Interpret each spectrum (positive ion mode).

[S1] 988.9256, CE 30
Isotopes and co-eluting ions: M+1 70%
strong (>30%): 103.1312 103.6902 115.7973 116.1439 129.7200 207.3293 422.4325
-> Tentative composition C63H122NO6+. Much of the strong signal is not assigned to this ion. Eluted at 21.3 min.

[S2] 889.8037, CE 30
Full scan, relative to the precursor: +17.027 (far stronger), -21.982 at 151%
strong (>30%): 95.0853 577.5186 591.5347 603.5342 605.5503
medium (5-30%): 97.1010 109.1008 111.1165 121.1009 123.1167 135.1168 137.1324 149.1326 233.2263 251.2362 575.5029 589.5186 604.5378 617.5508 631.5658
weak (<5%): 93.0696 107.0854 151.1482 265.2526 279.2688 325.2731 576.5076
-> Tentative composition C56H106NO6+. Eluted at 21.3 min.

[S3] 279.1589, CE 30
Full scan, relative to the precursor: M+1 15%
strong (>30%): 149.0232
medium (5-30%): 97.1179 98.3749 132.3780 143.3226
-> Ion C16H23O4+, likely [M+H]+ of C16H22O4; structure open. A better scan would help confirm this. Estimated probability 0.79. Eluted at 21.3 min.
Structure candidates for C16H22O4 [M+H]+, most likely first: Dibutyl phthalate, CCCCOC(=O)c1ccccc1C(=O)OCCCC (29%); Diisobutyl phthalate, CC(C)COC(=O)c1ccccc1C(=O)OCC(C)C (12%); Octyl hydrogen phthalate, CCCCCCCCOC(=O)c1ccccc1C(=O)O (3%); something else (56%)

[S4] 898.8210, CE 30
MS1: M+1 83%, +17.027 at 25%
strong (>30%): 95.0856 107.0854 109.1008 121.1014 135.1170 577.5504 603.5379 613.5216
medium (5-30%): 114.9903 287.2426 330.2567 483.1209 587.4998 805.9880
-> Low-mass fragments fit 135.1170 C10H15+, 109.1008 C8H13+, 107.0854 C8H11+, 95.0856 C7H11+. Eluted at 21.4 min.

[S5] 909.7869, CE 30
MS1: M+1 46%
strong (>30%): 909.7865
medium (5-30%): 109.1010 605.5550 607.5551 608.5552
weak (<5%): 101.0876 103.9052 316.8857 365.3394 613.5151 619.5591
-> Tentative composition C57H106NaO6+. A better scan would help confirm this. Eluted at 21.4 min.

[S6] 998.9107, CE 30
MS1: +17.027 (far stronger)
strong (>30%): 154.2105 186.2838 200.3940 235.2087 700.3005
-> Tentative composition C64H120NO6+. A better scan would help confirm this. Much of the strong signal is not assigned to this ion. Eluted at 21.4 min.

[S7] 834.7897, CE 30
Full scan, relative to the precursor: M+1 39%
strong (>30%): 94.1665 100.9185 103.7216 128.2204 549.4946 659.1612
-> Tentative composition C53H104NO5+. A better scan would help confirm this. Much of the strong signal is not assigned to this ion. Eluted at 21.4 min.

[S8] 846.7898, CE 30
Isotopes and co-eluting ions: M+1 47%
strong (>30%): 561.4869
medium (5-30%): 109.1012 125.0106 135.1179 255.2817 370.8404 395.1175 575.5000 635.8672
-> Assigned ions: 561.4869 C36H65O4+, 109.1012 C8H13+. Tentative composition C54H104NO5+. Estimated probability 0.72. Eluted at 21.4 min.

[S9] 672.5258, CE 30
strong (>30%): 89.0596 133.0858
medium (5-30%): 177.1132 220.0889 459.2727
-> Low-mass fragments fit 133.0858 C6H13O3+, 89.0596 C4H9O2+. Eluted at 21.4 min.

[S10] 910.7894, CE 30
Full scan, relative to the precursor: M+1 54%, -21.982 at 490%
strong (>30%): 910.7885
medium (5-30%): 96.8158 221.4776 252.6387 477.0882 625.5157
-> Tentative composition C57H106NaO6+. What was isolated is the M+1 isotope of that ion. Eluted at 21.4 min.

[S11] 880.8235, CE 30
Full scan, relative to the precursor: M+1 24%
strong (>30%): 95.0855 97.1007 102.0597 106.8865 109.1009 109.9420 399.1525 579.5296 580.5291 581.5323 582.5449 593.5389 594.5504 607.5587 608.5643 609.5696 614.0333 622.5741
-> Tentative composition C55H108NO6+. What was isolated is the M+2 isotope of that ion. Eluted at 21.4 min.

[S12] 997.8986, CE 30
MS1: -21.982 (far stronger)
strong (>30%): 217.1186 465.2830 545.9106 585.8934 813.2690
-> Tentative composition C64H118NO6+. What was isolated is the M+1 isotope of that ion. Eluted at 21.4 min.

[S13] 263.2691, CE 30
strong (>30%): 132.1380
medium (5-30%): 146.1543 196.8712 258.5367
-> Tentative composition C14H35N2O2+. A better scan would help confirm this. Estimated probability 0.79. Eluted at 21.4 min.

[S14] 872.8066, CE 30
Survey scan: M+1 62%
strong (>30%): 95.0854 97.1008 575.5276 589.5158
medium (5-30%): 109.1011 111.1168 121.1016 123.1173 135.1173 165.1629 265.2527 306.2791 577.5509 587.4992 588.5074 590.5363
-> Fragment formulas: 109.1011 C8H13+, 97.1008 C7H13+, 95.0854 C7H11+. Ion formula C56H106NO5+; adduct and structure open. Likely class: Glycerolipids. Estimated probability 0.97. Eluted at 21.4 min.

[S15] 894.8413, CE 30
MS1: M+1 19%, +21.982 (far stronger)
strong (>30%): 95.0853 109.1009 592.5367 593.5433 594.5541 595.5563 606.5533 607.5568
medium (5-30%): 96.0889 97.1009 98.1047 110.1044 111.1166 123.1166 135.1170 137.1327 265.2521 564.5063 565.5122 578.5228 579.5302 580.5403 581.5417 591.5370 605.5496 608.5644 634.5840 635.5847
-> Ion formula C56H110NO6+; adduct and structure open. What was isolated is the M+2 isotope of that ion. Eluted at 21.4 min.

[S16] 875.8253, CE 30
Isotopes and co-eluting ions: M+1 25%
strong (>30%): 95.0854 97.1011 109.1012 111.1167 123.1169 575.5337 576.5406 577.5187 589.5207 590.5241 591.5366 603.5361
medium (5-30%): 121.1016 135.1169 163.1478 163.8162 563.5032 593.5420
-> Tentative composition C56H108NO5+. What was isolated is the M+1 isotope of that ion. Estimated probability 0.80. Eluted at 21.4 min.

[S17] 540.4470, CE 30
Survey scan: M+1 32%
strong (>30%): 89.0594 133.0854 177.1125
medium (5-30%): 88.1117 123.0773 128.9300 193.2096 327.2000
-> [M+NH4]+ of C28H58O8; a weak lead is CCCCCCCCCCCCCCOCCOCCOCCOCCOCCOCCOCCO or something close to it. Likely class: Organooxygen compounds. Estimated probability 0.58. Eluted at 21.4 min.
Structure candidates for C28H58O8 [M+NH4]+, most likely first: CCCCCCCCCCCCCCOCCOCCOCCOCCOCCOCCOCCO (58%); something else (42%)

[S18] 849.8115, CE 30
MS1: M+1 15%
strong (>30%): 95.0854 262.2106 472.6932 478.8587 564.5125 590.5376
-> Tentative composition C54H106NO5+. What was isolated is the M+1 isotope of that ion. Eluted at 21.4 min.

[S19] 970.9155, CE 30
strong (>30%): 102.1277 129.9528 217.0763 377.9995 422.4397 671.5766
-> Tentative composition C63H120NO5+. Much of the strong signal is not assigned to this ion. The spectrum may be mixed. Eluted at 21.4 min.

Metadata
Mass spectrometer: Thermo Orbitrap ID-X Tribrid
Sample: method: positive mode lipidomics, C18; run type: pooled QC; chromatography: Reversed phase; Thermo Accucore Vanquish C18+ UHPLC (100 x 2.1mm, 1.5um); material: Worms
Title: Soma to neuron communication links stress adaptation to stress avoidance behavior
